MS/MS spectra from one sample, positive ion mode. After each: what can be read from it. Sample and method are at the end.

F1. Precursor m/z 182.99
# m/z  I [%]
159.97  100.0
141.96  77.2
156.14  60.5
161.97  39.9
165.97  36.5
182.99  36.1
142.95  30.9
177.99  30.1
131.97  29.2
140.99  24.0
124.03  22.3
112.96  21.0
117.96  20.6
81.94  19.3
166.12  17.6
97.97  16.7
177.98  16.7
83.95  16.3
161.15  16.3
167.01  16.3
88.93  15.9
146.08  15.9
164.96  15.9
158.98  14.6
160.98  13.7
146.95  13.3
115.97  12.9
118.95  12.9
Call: Likely inorganic or metal-containing ion. Elutes at 55 s.

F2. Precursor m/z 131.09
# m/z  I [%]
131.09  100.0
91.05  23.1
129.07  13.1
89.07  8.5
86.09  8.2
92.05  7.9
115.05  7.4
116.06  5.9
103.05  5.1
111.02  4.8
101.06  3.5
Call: Ion formula probably C10H11+. Elutes at 338 s.

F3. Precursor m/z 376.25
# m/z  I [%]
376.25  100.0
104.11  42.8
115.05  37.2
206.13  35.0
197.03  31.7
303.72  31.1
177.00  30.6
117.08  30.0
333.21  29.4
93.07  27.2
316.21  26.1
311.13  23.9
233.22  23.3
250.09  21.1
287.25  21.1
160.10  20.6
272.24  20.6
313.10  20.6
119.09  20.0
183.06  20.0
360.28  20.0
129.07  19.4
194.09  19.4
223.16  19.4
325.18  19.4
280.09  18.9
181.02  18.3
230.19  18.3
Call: Ion formula probably C22H34NO4+. Elutes at 371 s.

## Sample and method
Organism: Montipora capitata
Acquired on: maXis
Method: positive mode LC-MS, maXis
Project: Waiopae Positive LCMS profile
Tags: marine
Accession: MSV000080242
